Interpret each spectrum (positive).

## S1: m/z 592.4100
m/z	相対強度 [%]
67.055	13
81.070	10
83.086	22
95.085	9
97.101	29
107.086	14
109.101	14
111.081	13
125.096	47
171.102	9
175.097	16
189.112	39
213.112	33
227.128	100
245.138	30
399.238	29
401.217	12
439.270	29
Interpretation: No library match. Formula: undetermined. Fragments with one fitting formula: 111.081 C7H11O+, 109.101 C8H13+, 107.086 C8H11+, 97.101 C7H13+, 95.085 C7H11+, 83.086 C6H11+, 81.070 C6H9+, 67.055 C5H7+. It comes off at 4.5 min.

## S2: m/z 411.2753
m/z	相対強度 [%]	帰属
71.050	9	C4H7O+
81.070	11	C6H9+
83.086	8	C6H11+
89.060	13
93.070	14	C7H9+
95.086	14	C7H11+
99.044	23	C5H7O2+
107.086	15	C8H11+
109.065	10	C7H9O+
109.101	14	C8H13+
121.101	12
125.096	13
127.112	10	C8H15O+
183.138	11	C11H19O2+
205.123	25	C13H17O2+
223.133	32	C13H19O3+ (C10H20O3 lost)
375.254	10	C23H35O4+ (2 H2O lost)
411.273	100	C23H39O6+ (precursor)
Interpretation: Likely formula C23H38O6 ([M+H]+, ion C23H39O6+). (p = 0.81). It comes off at 4.5 min.

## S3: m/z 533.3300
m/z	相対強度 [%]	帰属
55.055	31	C4H7+
83.086	73	C6H11+
97.101	57	C7H13+
104.107	22
107.086	27	C8H11+
111.081	41	C7H11O+
125.096	100
129.091	26	C7H13O2+
143.107	24	C8H15O2+
175.097	36	C8H15O4+
184.073	27	C9H12O4+•
189.112	67	C9H17O4+
217.144	28	C11H21O4+
227.128	27	C12H19O4+
245.138	36	C12H21O5+
355.212	23	C19H31O6+ (C8H18O4 lost)
373.223	39	C19H33O7+ (C8H16O3 lost)
387.238	29	C20H35O7+ (C7H14O3 lost)
Interpretation: Tentative composition C27H49O10+. It comes off at 4.5 min.

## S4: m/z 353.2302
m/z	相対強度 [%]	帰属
81.070	8	C6H9+
85.065	4	C5H9O+
93.070	11	C7H9+
95.086	10	C7H11+
99.081	4	C6H11O+
107.086	8	C8H11+
109.101	7	C8H13+
111.081	4	C7H11O+
119.086	5	C9H11+
121.101	7
125.096	4
133.101	4
147.117	6	C11H15+
159.117	4	C12H15+ (C8H18O5 lost)
163.112	5	C11H15O+ (C9H18O4 lost)
317.211	4	C20H29O3+ (2 H2O lost)
335.221	6	C20H31O4+ (H2O lost)
353.230	100	C20H33O5+ (precursor)
Interpretation: Likely formula C20H32O5 ([M+H]+, ion C20H33O5+). A better scan would help confirm this. (p = 0.72). It comes off at 4.5 min.

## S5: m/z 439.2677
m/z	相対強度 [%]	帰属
55.055	17	C4H7+
67.055	35	C5H7+
69.070	19	C5H9+
79.054	16	C6H7+
81.070	42	C6H9+
83.086	32	C6H11+
93.070	32	C7H9+
95.086	24	C7H11+
97.101	51	C7H13+
107.086	39	C8H11+
111.080	17	C7H11O+
121.102	19
125.096	68
133.101	15
149.133	23	C11H17+
189.112	39	C9H17O4+
227.127	25	C12H19O4+
439.271	100	C24H39O7+ (precursor)
Interpretation: Tentative composition C24H39O7+. (p = 0.74). It comes off at 4.5 min.

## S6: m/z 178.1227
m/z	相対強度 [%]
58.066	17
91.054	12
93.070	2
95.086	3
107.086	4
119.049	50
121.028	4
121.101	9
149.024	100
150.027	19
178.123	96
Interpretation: Likely formula C11H16NO ([M]+, ion C11H16NO+). It comes off at 4.5 min.

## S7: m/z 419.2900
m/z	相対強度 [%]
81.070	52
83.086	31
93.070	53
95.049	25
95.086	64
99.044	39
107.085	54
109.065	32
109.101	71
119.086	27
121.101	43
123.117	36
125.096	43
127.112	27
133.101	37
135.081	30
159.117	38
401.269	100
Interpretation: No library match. Formula: undetermined. Fragments with one fitting formula: 159.117 C12H15+, 135.081 C9H11O+, 127.112 C8H15O+, 123.117 C9H15+, 119.086 C9H11+, 109.101 C8H13+, 107.085 C8H11+, 95.086 C7H11+, 93.070 C7H9+, 83.086 C6H11+, 81.070 C6H9+. It comes off at 4.5 min.

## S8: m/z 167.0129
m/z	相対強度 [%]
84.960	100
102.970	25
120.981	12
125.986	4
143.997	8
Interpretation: Likely inorganic or metal-containing ion. (p = 0.80). It comes off at 4.5 min.

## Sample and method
Sample origin: Homo sapiens
Mass spectrometer: Q Exactive
Extract: ethanol-water (9:1)
Method: C18 positive ESI, Q Exactive
Clinical group: healthy
Material: vagina
Study: Amerindians UrbanizationGradient
